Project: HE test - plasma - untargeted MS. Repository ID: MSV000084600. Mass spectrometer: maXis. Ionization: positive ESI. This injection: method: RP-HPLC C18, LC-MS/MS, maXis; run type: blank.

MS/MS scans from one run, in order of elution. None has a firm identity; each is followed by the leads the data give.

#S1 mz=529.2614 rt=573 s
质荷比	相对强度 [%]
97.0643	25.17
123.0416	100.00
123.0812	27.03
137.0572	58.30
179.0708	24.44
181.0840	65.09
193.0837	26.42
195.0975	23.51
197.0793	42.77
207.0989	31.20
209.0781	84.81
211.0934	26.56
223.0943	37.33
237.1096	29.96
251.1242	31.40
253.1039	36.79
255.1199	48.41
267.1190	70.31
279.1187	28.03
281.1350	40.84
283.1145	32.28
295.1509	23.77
Not annotated.

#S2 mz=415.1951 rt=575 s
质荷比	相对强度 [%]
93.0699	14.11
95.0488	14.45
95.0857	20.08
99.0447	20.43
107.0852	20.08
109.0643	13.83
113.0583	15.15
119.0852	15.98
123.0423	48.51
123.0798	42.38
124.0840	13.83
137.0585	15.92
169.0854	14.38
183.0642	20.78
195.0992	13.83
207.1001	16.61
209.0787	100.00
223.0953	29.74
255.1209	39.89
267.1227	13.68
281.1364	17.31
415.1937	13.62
Low-mass fragments fit 119.0852 C9H11+, 107.0852 C8H11+, 95.0857 C7H11+, 95.0488 C6H7O+, 93.0699 C7H9+.

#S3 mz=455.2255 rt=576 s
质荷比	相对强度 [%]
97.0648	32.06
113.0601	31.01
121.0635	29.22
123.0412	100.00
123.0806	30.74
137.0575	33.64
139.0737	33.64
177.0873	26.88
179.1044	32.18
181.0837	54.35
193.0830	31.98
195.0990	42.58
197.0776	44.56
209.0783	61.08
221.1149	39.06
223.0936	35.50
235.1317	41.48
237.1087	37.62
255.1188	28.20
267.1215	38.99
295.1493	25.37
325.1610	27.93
Ion C21H36NaO9+, likely [M+Na]+ of C21H36O9; structure open. A better scan would help confirm this.
Assigned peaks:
- 97.0648 C6H9O+
- 113.0601 C6H9O2+
- 221.1149 C11H18NaO3+
- 325.1610 C15H26NaO6+

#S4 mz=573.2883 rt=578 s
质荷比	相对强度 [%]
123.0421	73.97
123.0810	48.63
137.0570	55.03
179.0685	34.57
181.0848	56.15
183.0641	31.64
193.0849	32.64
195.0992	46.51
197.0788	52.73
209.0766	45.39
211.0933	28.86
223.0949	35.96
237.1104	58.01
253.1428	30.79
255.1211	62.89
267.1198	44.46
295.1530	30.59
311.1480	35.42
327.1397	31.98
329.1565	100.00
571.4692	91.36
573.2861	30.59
Unassigned.

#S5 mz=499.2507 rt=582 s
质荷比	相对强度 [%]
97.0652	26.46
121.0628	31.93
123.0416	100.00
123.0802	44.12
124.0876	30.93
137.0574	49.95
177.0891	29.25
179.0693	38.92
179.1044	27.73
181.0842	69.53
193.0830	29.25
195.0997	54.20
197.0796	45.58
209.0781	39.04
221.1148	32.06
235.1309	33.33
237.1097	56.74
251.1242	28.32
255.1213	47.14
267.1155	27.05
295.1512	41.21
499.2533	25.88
Tentative composition C23H40NaO10+. A better scan would help confirm this.
Assigned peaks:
- 97.0652 C6H9O+
- 221.1148 C11H18NaO3+
- 499.2533 precursor

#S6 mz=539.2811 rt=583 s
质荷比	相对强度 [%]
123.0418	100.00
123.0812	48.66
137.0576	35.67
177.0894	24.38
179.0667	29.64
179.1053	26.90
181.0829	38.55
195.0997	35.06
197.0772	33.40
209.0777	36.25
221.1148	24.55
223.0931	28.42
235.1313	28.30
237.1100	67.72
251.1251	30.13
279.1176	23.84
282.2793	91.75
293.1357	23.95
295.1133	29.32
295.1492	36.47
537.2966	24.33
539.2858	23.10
Unknown.

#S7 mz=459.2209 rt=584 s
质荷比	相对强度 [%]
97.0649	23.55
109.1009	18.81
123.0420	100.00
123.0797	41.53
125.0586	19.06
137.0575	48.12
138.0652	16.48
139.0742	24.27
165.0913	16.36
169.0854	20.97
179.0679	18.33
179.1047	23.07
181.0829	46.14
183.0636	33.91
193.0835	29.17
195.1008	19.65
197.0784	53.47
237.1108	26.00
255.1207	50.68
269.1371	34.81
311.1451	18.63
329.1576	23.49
Low-mass fragments fit 165.0913 C10H13O2+, 109.1009 C8H13+, 97.0649 C6H9O+.

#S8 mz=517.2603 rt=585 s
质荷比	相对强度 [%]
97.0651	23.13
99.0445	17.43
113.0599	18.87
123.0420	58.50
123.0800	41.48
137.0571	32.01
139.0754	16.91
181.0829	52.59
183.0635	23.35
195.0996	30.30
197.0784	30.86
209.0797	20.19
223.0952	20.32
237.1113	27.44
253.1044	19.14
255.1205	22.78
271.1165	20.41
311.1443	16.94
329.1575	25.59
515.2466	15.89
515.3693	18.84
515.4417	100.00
Low-mass fragments fit 113.0599 C6H9O2+, 99.0445 C5H7O2+, 97.0651 C6H9O+.

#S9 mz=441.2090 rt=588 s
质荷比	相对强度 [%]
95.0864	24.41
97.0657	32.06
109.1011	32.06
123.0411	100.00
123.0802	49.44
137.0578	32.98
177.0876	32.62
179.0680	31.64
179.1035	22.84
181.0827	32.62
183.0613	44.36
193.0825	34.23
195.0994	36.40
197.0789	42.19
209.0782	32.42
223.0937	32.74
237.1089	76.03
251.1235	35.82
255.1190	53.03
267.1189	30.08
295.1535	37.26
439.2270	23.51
Low-mass fragments fit 109.1011 C8H13+.

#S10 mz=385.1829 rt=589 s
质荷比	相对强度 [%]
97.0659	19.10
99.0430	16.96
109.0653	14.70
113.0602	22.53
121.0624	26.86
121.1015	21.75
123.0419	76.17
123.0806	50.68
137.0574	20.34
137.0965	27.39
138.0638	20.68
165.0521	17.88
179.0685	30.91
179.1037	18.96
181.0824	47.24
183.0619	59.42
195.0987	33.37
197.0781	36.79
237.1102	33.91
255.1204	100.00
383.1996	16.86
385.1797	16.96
Low-mass fragments fit 121.1015 C9H13+, 113.0602 C6H9O2+, 109.0653 C7H9O+.

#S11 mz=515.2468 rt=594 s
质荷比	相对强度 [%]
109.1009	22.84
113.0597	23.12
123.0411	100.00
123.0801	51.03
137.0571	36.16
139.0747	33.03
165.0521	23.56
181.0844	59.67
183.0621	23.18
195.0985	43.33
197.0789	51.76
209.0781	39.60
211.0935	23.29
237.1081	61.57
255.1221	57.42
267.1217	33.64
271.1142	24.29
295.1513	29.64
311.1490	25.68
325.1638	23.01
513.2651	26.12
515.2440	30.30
Tentative composition C21H35N6O9+. This spectrum alone may not be enough to confirm it.
Assigned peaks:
- 109.1009 C8H13+
- 113.0597 C6H9O2+
- 211.0935 C7H11N6O2+
- 311.1490 C16H23O6+
- 325.1638 C17H25O6+
- 515.2440 precursor

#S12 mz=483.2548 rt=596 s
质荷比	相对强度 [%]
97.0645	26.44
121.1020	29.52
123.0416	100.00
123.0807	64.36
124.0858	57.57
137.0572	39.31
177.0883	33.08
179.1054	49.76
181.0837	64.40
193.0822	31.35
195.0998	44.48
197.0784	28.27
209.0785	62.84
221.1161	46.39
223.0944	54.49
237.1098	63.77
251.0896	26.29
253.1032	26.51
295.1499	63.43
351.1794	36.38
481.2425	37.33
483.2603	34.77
Low-mass fragments fit 97.0645 C6H9O+.

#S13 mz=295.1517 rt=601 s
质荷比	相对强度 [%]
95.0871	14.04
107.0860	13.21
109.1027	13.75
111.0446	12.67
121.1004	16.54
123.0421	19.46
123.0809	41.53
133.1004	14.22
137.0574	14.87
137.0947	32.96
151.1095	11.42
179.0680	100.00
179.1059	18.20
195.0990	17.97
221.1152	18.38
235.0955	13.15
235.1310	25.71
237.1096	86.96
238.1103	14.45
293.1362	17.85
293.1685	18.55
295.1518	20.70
Tentative composition C12H19N6O3+. This spectrum alone may not be enough to confirm it.
Ranked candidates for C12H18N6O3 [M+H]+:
- Puromycin aminonucleoside, CN(C)c1ncnc2c1ncn2C1OC(CO)C(N)C1O 52%
- CN(C)c1ncnc2c1ncn2C1OC(CO)C(O)C1N 3%
- other 45%
Assigned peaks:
- 107.0860 C8H11+
- 111.0446 C6H7O2+
- 151.1095 C8H13N3+•
- 221.1152 C9H13N6O+ (loss of C3H6O2)
- 235.0955 C11H13N3O3+•

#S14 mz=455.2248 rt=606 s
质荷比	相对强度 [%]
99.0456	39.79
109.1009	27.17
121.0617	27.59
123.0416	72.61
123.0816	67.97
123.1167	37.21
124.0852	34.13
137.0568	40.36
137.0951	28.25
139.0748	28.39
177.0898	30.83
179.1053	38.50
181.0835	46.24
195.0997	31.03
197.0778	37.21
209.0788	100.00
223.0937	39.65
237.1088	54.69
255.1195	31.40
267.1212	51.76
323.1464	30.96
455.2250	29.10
Tentative composition C21H36NaO9+. A better scan would help confirm this.
Assigned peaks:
- 109.1009 C8H13+
- 123.1167 C9H15+
- 323.1464 C15H24NaO6+
- 455.2250 precursor

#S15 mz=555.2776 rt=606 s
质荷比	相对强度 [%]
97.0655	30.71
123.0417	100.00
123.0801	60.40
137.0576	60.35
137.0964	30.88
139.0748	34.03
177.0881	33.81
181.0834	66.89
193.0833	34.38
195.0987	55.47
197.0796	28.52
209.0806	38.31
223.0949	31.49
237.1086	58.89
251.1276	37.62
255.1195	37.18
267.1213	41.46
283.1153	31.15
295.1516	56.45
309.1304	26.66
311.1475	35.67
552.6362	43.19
No confident match or formula.

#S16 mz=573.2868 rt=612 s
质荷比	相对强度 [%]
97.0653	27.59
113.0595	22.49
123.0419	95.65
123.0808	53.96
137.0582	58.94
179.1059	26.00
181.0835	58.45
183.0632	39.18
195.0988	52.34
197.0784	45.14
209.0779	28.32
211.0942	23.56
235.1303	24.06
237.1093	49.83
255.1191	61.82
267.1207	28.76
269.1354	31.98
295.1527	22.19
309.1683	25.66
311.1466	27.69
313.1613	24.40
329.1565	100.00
Low-mass fragments fit 113.0595 C6H9O2+, 97.0653 C6H9O+.

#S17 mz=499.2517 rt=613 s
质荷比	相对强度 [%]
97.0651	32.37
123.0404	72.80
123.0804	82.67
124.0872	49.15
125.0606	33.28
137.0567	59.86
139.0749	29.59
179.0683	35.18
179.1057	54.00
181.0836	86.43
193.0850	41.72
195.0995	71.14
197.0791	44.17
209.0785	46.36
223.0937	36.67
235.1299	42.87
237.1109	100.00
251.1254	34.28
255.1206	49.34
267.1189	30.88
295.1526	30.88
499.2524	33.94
Tentative composition C23H40NaO10+.
Assigned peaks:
- 97.0651 C6H9O+
- 125.0606 C7H9O2+
- 499.2524 precursor

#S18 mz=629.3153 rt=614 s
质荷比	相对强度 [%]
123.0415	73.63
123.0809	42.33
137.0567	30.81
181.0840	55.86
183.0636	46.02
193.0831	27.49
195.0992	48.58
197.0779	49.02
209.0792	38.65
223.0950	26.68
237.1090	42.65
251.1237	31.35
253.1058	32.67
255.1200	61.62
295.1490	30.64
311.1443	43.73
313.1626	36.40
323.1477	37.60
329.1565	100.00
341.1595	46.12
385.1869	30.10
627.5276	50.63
Unassigned.

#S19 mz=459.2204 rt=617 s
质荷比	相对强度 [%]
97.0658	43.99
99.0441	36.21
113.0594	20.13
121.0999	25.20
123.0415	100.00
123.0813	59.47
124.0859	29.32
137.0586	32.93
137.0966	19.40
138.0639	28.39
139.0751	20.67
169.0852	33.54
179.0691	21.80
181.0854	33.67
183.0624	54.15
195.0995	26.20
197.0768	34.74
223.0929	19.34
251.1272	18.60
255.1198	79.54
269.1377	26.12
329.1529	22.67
Low-mass fragments fit 113.0594 C6H9O2+, 99.0441 C5H7O2+.

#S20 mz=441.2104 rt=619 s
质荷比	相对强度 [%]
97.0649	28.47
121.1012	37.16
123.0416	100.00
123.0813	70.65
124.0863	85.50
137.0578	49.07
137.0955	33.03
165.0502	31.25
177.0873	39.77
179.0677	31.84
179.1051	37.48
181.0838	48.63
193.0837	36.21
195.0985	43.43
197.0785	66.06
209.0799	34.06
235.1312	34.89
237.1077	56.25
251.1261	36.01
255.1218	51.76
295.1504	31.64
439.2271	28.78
Low-mass fragments fit 121.1012 C9H13+, 97.0649 C6H9O+.

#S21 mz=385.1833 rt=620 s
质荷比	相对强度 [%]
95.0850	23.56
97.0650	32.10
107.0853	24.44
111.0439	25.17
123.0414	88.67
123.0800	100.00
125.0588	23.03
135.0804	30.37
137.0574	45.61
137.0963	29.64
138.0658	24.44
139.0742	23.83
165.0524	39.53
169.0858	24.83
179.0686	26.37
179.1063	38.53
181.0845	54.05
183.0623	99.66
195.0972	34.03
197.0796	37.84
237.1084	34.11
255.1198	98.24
Low-mass fragments fit 138.0658 C6H8N3O+, 135.0804 C9H11O+, 111.0439 C6H7O2+, 107.0853 C8H11+, 97.0650 C6H9O+, 95.0850 C7H11+. Formula candidates: C15H25N6O6+ 0.12.

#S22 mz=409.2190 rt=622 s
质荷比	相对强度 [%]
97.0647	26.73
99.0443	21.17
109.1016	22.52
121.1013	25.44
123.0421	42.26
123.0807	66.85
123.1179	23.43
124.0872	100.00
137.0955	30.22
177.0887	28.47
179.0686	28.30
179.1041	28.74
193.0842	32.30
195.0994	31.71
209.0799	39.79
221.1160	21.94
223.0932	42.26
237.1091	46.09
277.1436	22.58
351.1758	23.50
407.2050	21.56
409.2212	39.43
Low-mass fragments fit 121.1013 C9H13+, 109.1016 C8H13+, 99.0443 C5H7O2+, 97.0647 C6H9O+.
